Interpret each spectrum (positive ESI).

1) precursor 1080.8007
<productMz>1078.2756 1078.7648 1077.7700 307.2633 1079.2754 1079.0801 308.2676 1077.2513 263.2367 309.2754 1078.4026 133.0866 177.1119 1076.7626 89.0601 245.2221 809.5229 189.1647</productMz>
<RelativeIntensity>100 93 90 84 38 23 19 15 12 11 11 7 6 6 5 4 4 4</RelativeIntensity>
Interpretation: Low-mass fragments fit 89.0601 C4H9O2+. tR 12.8 min.

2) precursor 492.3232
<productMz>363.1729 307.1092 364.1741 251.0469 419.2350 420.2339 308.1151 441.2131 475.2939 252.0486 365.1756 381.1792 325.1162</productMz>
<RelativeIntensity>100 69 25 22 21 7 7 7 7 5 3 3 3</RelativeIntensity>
<annotation>"C20H28O4P+ (loss of C8H19N)" "C16H20O4P+ (loss of C12H27N)" "" "C12H12O4P+" "C24H36O4P+ (loss of C4H11N)" "" "" "" "" "" "" "" ""</annotation>
Interpretation: Tentatively bis(2,4-ditert-butylphenyl) hydrogen phosphate, CC(C)(C)c1ccc(OP(=O)(O)Oc2ccc(C(C)(C)C)cc2C(C)(C)C)c(C(C)(C)C)c1 (C28H43O4P, [M+NH4]+). Class: Organic phosphoric acids and derivatives. tR 8.3 min.
Candidates for C28H43O4P [M+NH4]+, with the chance of each: bis(2,4-ditert-butylphenyl) hydrogen phosphate, CC(C)(C)c1ccc(OP(=O)(O)Oc2ccc(C(C)(C)C)cc2C(C)(C)C)c(C(C)(C)C)c1 (63%); bis(2,6-ditert-butylphenyl) hydrogen phosphate, CC(C)(C)c1cccc(C(C)(C)C)c1OP(=O)(O)Oc1c(C(C)(C)C)cccc1C(C)(C)C (4%); bis(3,5-ditert-butylphenyl) hydrogen phosphate, CC(C)(C)c1cc(OP(=O)(O)Oc2cc(C(C)(C)C)cc(C(C)(C)C)c2)cc(C(C)(C)C)c1 (3%); other (30%)

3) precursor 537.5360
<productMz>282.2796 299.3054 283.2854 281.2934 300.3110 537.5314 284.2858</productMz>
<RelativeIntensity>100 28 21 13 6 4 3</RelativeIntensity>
<annotation>"C18H36NO+" "C18H39N2O+" "" "" "" "C34H69N2O2+ (precursor)" ""</annotation>
Interpretation: [M+H]+ of C34H68N2O2; a weak lead is N-[2-(hexadecanoylamino)ethyl]hexadecanamide, CCCCCCCCCCCCCCCC(=O)NCCNC(=O)CCCCCCCCCCCCCCC or something close to it. Class: Fatty Acyls. tR 12.0 min.
Candidates for C34H68N2O2 [M+H]+, with the chance of each: N-[2-(hexadecanoylamino)ethyl]hexadecanamide, CCCCCCCCCCCCCCCC(=O)NCCNC(=O)CCCCCCCCCCCCCCC (68%); other (32%)

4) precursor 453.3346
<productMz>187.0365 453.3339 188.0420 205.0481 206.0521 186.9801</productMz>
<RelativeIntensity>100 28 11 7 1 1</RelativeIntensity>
<annotation>"C9H8NaO3+" "C28H46NaO3+ (precursor)" "" "" "" ""</annotation>
Interpretation: Tentative composition C28H46NaO3+. tR 10.3 min.
Candidates for C28H46O3 [M+Na]+, with the chance of each: Cc1c(O)cc2c(c1C=O)OC(C)(CCCC(C)CCCC(C)CCCC(C)C)CC2 (11%); Cc1cc(O)c(C=O)c2c1OC(C)(CCCC(C)CCCC(C)CCCC(C)C)CC2 (10%); CC(=O)c1c(O)ccc2c1OC(C)(CCCC(C)CCCC(C)CCCC(C)C)CC2 (6%); CC(=O)c1cc2c(cc1O)OC(C)(CCCC(C)CCCC(C)CCCC(C)C)CC2 (4%); other (69%)

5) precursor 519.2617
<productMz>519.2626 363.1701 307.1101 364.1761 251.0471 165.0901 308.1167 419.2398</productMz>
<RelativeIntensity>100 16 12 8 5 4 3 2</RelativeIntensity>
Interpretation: Unknown. tR 8.3 min.

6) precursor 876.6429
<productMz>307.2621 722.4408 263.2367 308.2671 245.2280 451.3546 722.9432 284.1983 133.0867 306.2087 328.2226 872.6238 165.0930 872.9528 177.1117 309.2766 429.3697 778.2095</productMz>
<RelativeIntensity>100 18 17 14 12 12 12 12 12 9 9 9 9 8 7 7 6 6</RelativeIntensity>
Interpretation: Unknown. tR 12.1 min.

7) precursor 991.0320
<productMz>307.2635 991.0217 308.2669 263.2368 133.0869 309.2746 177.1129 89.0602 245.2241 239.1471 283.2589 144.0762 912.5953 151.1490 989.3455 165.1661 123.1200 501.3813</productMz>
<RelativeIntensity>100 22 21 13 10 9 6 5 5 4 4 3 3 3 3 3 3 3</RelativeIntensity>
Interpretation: Low-mass fragments fit 89.0602 C4H9O2+. tR 11.2 min.

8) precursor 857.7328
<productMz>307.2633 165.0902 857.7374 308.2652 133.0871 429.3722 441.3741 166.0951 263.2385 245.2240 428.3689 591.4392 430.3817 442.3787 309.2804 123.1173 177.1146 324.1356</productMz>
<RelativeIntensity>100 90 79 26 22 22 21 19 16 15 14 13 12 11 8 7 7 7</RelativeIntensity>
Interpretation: Low-mass fragments fit 123.1173 C9H15+. tR 10.4 min.

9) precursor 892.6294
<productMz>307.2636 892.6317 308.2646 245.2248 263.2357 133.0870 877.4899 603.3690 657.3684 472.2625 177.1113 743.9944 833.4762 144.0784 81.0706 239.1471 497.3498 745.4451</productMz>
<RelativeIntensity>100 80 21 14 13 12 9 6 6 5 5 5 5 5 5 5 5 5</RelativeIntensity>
<annotation>"" "C47H91NO12P+ (precursor)" "" "" "" "" "" "C31H56O9P+" "" "" "" "" "" "" "C6H9+" "" "C28H49O7+" ""</annotation>
Interpretation: A weak lead: PI O-38:3, C47H87O12P, [M+NH4]+. tR 11.7 min.

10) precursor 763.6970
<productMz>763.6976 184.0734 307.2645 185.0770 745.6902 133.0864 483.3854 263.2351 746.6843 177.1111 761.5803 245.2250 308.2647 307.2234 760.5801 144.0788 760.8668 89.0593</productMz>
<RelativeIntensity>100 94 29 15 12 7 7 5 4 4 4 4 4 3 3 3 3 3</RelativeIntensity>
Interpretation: Mass differences fit H2O to 745.6902. tR 10.6 min.

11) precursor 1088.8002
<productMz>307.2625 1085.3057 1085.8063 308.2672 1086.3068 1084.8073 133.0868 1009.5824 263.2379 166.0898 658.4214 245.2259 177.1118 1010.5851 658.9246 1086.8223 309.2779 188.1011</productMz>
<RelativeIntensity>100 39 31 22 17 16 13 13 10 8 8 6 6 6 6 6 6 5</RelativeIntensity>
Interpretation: Unknown. tR 12.2 min.

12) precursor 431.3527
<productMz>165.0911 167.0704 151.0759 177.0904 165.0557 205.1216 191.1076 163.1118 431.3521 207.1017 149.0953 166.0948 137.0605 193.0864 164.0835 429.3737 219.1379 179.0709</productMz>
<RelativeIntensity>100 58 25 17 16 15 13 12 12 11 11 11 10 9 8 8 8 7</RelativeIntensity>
<annotation>"C10H13O2+" "C9H11O3+" "C9H11O2+" "C11H13O2+" "C9H9O3+" "C13H17O2+" "C12H15O2+" "C11H15O+" "C28H47O3+ (precursor)" "C12H15O3+" "C10H13O+" "" "C8H9O2+" "C11H13O3+" "" "" "C14H19O2+" "C10H11O3+"</annotation>
Interpretation: Tentative composition C28H47O3+. This scan alone may not settle the call. tR 10.6 min.

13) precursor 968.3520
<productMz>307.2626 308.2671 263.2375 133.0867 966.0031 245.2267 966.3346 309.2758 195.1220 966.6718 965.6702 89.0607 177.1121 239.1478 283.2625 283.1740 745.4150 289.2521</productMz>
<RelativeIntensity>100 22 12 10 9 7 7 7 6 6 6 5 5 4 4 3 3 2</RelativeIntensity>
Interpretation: Low-mass fragments fit 89.0607 C4H9O2+. tR 10.9 min.

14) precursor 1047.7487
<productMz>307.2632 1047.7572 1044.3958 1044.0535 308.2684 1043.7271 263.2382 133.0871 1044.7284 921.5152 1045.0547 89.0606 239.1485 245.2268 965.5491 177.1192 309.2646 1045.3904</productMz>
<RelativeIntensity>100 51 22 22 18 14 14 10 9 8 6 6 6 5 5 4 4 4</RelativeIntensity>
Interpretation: Low-mass fragments fit 89.0606 C4H9O2+. tR 12.2 min.

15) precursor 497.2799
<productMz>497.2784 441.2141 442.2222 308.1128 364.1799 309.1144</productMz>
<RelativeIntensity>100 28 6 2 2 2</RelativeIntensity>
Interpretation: Composition C28H43NaO4P+; not identified further. This ion alone may not settle the call. tR 8.3 min.

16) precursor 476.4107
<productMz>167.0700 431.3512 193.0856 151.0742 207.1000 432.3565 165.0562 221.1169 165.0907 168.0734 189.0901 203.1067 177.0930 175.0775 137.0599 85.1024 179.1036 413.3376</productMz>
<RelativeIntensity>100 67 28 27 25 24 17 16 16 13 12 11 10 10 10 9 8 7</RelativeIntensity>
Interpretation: Mass differences fit C2H7N to 431.3512. Formula candidates: C30H54NO3+, score 0.75. Top candidate: [M+H]+ of C30H53NO3. Assuming C30H54NO3+: main product ions: 431.3512 C28H47O3+, 221.1169 C13H17O3+, 203.1067 C13H15O2+, 193.0856 C11H13O3+, 189.0901 C12H13O2+, 167.0700 C9H11O3+, 165.0907 C10H13O2+, 137.0599 C8H9O2+. tR 10.6 min.

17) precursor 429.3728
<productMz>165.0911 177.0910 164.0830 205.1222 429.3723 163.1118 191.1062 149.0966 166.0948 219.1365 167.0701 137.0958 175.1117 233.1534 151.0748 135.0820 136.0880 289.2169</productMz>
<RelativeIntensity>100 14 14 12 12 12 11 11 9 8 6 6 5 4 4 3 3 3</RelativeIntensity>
<annotation>"C10H13O2+" "C11H13O2+" "C10H12O2+•" "C13H17O2+" "C29H49O2+ (precursor)" "C11H15O+" "C12H15O2+" "C10H13O+" "" "" "" "C9H13O+" "C12H15O+" "" "" "" "" ""</annotation>
Interpretation: Likely formula C29H48O2 ([M+H]+, ion C29H49O2+). Class: Prenol lipids. tR 10.7 min.
Candidates for C29H48O2 [M+H]+, with the chance of each: C=C(C)CCCC(C)CCCC(C)CCCC1(C)CCc2c(C)c(O)c(C)c(C)c2O1 (30%); C=C(C)C(CCC(C)CCCC(C)C)CCC1(C)CCc2c(C)c(O)c(C)c(C)c2O1 (3%); other (67%)

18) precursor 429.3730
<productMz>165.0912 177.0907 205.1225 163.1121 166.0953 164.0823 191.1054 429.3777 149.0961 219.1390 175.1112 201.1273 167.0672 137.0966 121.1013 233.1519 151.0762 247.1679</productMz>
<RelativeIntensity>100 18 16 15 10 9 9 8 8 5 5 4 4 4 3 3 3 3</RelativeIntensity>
<annotation>"C10H13O2+" "C11H13O2+" "C13H17O2+" "C11H15O+" "" "" "" "C29H49O2+ (precursor)" "C10H13O+" "C14H19O2+" "C12H15O+" "C14H17O+" "" "" "" "" "" ""</annotation>
Interpretation: Likely formula C29H48O2 ([M+H]+, ion C29H49O2+). Class: Prenol lipids. tR 9.4 min.
Candidates for C29H48O2 [M+H]+, with the chance of each: C=C(C)CCCC(C)CCCC(C)CCCC1(C)CCc2c(C)c(O)c(C)c(C)c2O1 (30%); C=C(C)C(CCC(C)CCCC(C)C)CCC1(C)CCc2c(C)c(O)c(C)c(C)c2O1 (3%); other (67%)

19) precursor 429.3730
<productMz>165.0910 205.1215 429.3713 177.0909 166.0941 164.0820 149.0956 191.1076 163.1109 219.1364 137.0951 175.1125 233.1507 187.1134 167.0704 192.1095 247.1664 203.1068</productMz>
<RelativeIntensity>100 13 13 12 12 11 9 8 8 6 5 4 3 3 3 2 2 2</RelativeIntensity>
<annotation>"C10H13O2+" "C13H17O2+" "C29H49O2+ (precursor)" "C11H13O2+" "" "" "C10H13O+" "C12H15O2+" "C11H15O+" "" "" "C12H15O+" "" "" "" "" "" ""</annotation>
Interpretation: Likely formula C29H48O2 ([M+H]+, ion C29H49O2+). Class: Prenol lipids. tR 9.8 min.
Candidates for C29H48O2 [M+H]+, with the chance of each: Cc1c(C)c2c(c(C)c1O)CCC(C)(C=CCC(C)CCCC(C)CCCC(C)C)O2 (19%); Cc1c(C)c2c(c(C)c1O)CCC(C)(CCCC(C)CCCC(C)CCC1CC1C)O2 (5%); C=C(C)C(CCC(C)CCCC(C)C)CCC1(C)CCc2c(C)c(O)c(C)c(C)c2O1 (4%); CCCCCCCCCCCCCC=CCC1(C)CCc2c(C)c(O)c(C)c(C)c2O1 (3%); other (69%)

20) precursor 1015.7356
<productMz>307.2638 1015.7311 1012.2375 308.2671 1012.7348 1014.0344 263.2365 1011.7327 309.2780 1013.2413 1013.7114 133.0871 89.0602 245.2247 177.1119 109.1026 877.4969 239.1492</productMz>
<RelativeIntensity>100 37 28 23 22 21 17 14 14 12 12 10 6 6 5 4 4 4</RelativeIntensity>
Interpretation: Low-mass fragments fit 89.0602 C4H9O2+. tR 13.0 min.

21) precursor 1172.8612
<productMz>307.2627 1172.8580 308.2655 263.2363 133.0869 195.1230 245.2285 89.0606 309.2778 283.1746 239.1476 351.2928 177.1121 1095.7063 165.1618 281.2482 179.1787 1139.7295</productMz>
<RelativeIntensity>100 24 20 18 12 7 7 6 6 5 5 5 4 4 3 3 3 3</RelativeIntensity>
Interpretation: Low-mass fragments fit 89.0606 C4H9O2+. tR 10.7 min.

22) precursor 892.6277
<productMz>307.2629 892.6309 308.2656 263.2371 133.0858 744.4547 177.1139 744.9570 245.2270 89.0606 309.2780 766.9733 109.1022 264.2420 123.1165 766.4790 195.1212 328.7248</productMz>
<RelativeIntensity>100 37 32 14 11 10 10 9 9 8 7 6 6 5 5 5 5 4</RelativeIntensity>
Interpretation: Low-mass fragments fit 109.1022 C8H13+, 89.0606 C4H9O2+. tR 10.6 min.

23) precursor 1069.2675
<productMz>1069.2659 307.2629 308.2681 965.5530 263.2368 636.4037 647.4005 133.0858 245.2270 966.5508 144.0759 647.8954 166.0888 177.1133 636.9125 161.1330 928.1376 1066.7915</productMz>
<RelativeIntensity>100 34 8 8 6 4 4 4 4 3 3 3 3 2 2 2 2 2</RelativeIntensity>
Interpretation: Low-mass fragments fit 161.1330 C12H17+, 144.0759 C5H10N3O2+. tR 12.5 min.

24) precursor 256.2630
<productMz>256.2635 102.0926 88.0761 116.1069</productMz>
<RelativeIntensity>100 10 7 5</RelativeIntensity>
<annotation>"C16H34NO+ (precursor)" "" "C4H10NO+ (loss of C12H24)" "C6H14NO+ (loss of C10H20)"</annotation>
Interpretation: Likely formula C16H33NO ([M+H]+, ion C16H34NO+). Class: Fatty Acyls. tR 8.3 min.

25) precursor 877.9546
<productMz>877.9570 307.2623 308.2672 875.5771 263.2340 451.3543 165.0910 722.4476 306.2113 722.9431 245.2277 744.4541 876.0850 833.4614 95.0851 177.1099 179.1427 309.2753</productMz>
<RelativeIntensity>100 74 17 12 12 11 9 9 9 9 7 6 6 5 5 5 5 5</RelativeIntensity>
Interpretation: Low-mass fragments fit 95.0851 C7H11+. tR 12.2 min.

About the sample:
Source given for the study: food metagenome
MS platform: maXis
Preparation in this study: Standard ethanol extraction of liquid foods; C18 reversed-phase UHPLC on a Bruker maXis Impact, positive polarity data-dependent MS/MS.
Sample metadata: extract: ethanol; material: Water_tap; method: C18 RP-UHPLC, positive mode, maXis Impact
Project: GFOP - Food - Plate8 normalLQ
